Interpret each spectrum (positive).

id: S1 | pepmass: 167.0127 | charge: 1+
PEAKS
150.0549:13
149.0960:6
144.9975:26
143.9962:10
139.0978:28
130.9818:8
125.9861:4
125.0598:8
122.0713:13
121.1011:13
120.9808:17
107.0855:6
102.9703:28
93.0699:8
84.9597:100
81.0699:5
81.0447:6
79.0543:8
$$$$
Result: Reads as inorganic or metal-containing ion. A better scan would help confirm this. RT 18 s.

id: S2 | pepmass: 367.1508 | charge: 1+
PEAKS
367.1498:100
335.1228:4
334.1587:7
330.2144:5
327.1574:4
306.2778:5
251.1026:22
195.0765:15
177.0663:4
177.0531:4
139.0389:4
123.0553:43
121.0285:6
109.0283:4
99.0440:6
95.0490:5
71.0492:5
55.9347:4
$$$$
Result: Low-mass fragments fit 139.0389 C7H7O3+, 123.0553 C6H7N2O+, 109.0283 C6H5O2+, 99.0440 C5H7O2+, 95.0490 C6H7O+, 71.0492 C4H7O+. RT 24 s.

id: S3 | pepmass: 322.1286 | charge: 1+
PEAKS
322.1294:57 <precursor>
274.9987:11
272.0809:17
151.0727:9
124.0589:17
123.0553:100
121.0647:11 <C8H9O+>
121.0285:8 <C7H5O2+>
119.0491:8 <C8H7O+>
101.0598:47 <C5H9O2+>
99.0441:48 <C5H7O2+>
96.0445:78 <C5H6NO+>
95.0492:14 <C6H7O+>
83.0492:12 <C5H7O+>
81.0700:8 <C6H9+>
79.0543:7 <C6H7+>
71.0492:10 <C4H7O+>
55.0546:11 <C4H7+>
$$$$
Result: Ion formula probably C16H20NO6+. This spectrum alone may not be enough to confirm it. RT 31 s.

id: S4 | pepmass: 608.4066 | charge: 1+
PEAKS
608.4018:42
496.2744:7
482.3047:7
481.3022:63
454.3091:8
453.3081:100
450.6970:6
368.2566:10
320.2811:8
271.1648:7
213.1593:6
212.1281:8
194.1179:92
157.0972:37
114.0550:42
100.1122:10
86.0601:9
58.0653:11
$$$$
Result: Low-mass fragments fit 157.0972 C7H13N2O2+, 114.0550 C5H8NO2+, 100.1122 C6H14N+, 86.0601 C4H8NO+, 58.0653 C3H8N+. RT 87 s.

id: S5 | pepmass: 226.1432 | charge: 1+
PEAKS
226.1427:34 <precursor>
209.1175:16 <C12H17O3+ (NH3 lost)>
208.1333:100 <C12H18NO2+ (H2O lost)>
186.0529:24
185.1285:58
185.1015:24
184.0966:65 <C9H14NO3+ (C3H6 lost)>
180.1018:17 <C10H14NO2+ (C2H6O lost)>
167.0703:47 <C9H11O3+ (C3H9N lost)>
165.0905:47 <C10H13O2+ (C2H7NO lost)>
161.9695:17
139.0751:20 <C8H11O2+ (C4H9NO lost)>
135.0442:23
95.0856:19 <C7H11+ (C5H9NO3 lost)>
93.0699:17 <C7H9+ (C5H11NO3 lost)>
90.9766:20
86.0964:25 <C5H12N+ (C7H8O3 lost)>
81.0698:14 <C6H9+ (C6H11NO3 lost)>
$$$$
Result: Ion C12H20NO3+, likely [M+H]+ of C12H19NO3; structure open. RT 127 s.

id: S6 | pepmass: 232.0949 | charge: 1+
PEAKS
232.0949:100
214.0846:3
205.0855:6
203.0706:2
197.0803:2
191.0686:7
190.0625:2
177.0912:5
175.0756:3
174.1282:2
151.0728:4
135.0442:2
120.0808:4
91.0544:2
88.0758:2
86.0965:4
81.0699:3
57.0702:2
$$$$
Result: Losses from the precursor: H2O to 214.0846. Low-mass fragments fit 120.0808 C8H10N+, 91.0544 C7H7+, 88.0758 C4H10NO+, 86.0965 C5H12N+, 81.0699 C6H9+, 57.0702 C4H9+. RT 157 s.

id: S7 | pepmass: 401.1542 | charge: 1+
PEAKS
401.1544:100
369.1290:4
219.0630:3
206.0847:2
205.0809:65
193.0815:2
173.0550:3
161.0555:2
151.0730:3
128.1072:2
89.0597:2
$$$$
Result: Not annotated. RT 177 s.

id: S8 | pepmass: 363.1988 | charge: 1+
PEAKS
269.1357:34 <C10H17N6O3+ (C3H10O3 lost)>
255.1200:10
239.1251:24
225.1095:14
207.0989:87
202.1073:13 <C9H16NO4+ (C4H11N5O2 lost)>
177.0883:62 <C7H9N6+ (C6H18O6 lost)>
163.0727:100 <C6H7N6+>
161.0598:13
151.0753:22 <C9H11O2+>
143.0943:8
133.0648:11 <C9H9O+>
123.1168:10 <C9H15+>
107.0491:8 <C7H7O+>
105.0700:8 <C8H9+>
97.0285:10 <C5H5O2+>
95.0492:17 <C6H7O+>
81.0699:9 <C6H9+>
$$$$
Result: Ion C13H27N6O6+, likely [M+H]+ of C13H26N6O6; structure open. Class: Organonitrogen compounds. RT 203 s.
Candidates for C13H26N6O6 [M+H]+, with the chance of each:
- COCN(CO)c1nc(N(CO)COC)nc(N(COC)COC)n1: 0.46
- COCN(COC)c1nc(N(CO)CO)nc(N(COC)COC)n1: 0.23
- other: 0.31

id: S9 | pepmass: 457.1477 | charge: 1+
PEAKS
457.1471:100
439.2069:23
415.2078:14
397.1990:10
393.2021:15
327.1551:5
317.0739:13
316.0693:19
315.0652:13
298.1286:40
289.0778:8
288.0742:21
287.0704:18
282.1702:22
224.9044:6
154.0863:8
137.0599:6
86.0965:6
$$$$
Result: Low-mass fragments fit 154.0863 C8H12NO2+, 137.0599 C8H9O2+, 86.0965 C5H12N+. RT 220 s.

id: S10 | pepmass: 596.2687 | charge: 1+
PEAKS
596.2690:50 <precursor>
443.2480:4
442.2435:36 <C22H36NO8+ (C5H7NaO4 lost)>
369.1292:3
299.2046:10
299.0739:8 <C11H16NaO8+>
298.2014:92 <C16H28NO4+>
216.1234:4
181.0833:8 <C8H14NaO3+>
167.1622:3
166.1591:46 <C11H20N+>
163.0729:8 <C8H12NaO2+>
159.0648:5 <C7H11O4+>
145.0499:3
123.1169:31 <C9H15+>
110.0965:7 <C7H12N+>
84.0808:100 <C5H10N+>
81.0700:4
$$$$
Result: Ion formula probably C27H43NNaO12+. Another ion of the same compound would help confirm this. RT 237 s.

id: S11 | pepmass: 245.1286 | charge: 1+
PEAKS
245.1290:100 <precursor>
230.1051:11 <C13H14N2O2+•>
217.1345:3 <C13H17N2O+ (CO lost)>
217.0861:4
185.0598:16 <C12H9O2+ (C2H8N2 lost)>
157.0649:7 <C11H9O+ (C3H8N2O lost)>
147.1167:3 <C11H15+ (C3H2N2O2 lost)>
139.0866:4 <C7H11N2O+ (C7H6O lost)>
133.1013:3 <C10H13+ (C4H4N2O2 lost)>
121.0761:7 <C7H9N2+ (C7H8O2 lost)>
120.0809:13 <C8H10N+ (C6H7NO2 lost)>
107.0857:3 <C8H11+ (C6H6N2O2 lost)>
98.0600:3 <C5H8NO+ (C9H9NO lost)>
95.0856:3 <C7H11+ (C7H6N2O2 lost)>
81.0700:3 <C6H9+ (C8H8N2O2 lost)>
81.0336:7 <C5H5O+ (C9H12N2O lost)>
70.0652:13 <C4H8N+ (C10H9NO2 lost)>
69.0700:3 <C5H9+ (C9H8N2O2 lost)>
$$$$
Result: Likely cyclo(L-Phe-D-Pro), O=C1NC(Cc2ccccc2)C(=O)N2CCCC12 or a close isomer (C14H16N2O2, [M+H]+). RT 243 s.
Candidates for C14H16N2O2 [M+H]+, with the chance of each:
- cyclo(L-Phe-D-Pro), O=C1NC(Cc2ccccc2)C(=O)N2CCCC12: 0.80
- 3-benzyl-6-propan-2-ylidenepiperazine-2,5-dione, CC(C)=C1NC(=O)C(Cc2ccccc2)NC1=O: 0.04
- other: 0.16

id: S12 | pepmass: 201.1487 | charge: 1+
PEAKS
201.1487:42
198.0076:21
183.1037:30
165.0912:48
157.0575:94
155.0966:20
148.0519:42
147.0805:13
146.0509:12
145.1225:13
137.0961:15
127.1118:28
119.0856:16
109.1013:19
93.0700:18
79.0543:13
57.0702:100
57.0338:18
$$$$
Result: The ion is C11H21O3+. RT 282 s.

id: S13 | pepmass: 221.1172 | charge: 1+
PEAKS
221.1167:100 <precursor>
216.0177:14
203.1063:20 <C13H15O2+ (H2O lost)>
183.1017:31 <C10H15O3+ (C3H2 lost)>
181.1221:15
180.1015:14
178.1227:16
175.1118:24 <C12H15O+ (CH2O2 lost)>
175.0756:15 <C11H11O2+ (C2H6O lost)>
165.0910:41 <C10H13O2+ (C3H4O lost)>
147.1169:32 <C11H15+ (C2H2O3 lost)>
137.0963:14 <C9H13O+ (C4H4O2 lost)>
123.0804:22 <C8H11O+ (C5H6O2 lost)>
120.0444:16
119.0856:15 <C9H11+ (C4H6O3 lost)>
119.0493:13 <C8H7O+ (C5H10O2 lost)>
111.0442:13 <C6H7O2+ (C7H10O lost)>
95.0856:16 <C7H11+ (C6H6O3 lost)>
$$$$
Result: Ion C13H17O3+, likely [M+H]+ of C13H16O3; structure open. RT 296 s.

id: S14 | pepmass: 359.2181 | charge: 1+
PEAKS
359.2200:8 <precursor>
295.0963:7
290.0913:6
282.1700:23 <C15H24NO4+ (C2H7NO2 lost)>
272.0806:20
222.1490:6 <C13H20NO2+ (C4H11NO4 lost)>
207.0985:4
177.0882:7
163.1313:5
162.1277:100 <C11H16N+ (C6H15NO6 lost)>
145.1011:5 <C11H13+>
135.1169:7 <C10H15+>
120.0808:4
106.0652:7 <C7H8N+>
84.0808:4
81.0700:3
79.0542:5 <C6H7+>
62.0603:3
$$$$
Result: Ion formula probably C17H31N2O6+. A better scan would help confirm this. RT 304 s.

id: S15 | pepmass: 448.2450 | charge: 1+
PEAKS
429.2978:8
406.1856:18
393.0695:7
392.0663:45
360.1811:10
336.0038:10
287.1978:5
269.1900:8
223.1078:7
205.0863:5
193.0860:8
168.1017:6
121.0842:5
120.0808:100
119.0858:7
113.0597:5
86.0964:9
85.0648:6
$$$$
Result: Low-mass fragments fit 120.0808 C8H10N+, 119.0858 C9H11+, 113.0597 C6H9O2+, 86.0964 C5H12N+, 85.0648 C5H9O+. RT 320 s.

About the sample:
MS platform: Q Exactive
Run type: blank
Method: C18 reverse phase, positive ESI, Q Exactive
Project: Chemical and Genetic Fungal Diversity
Keywords: LCMS, ALTERNARIA
Accession: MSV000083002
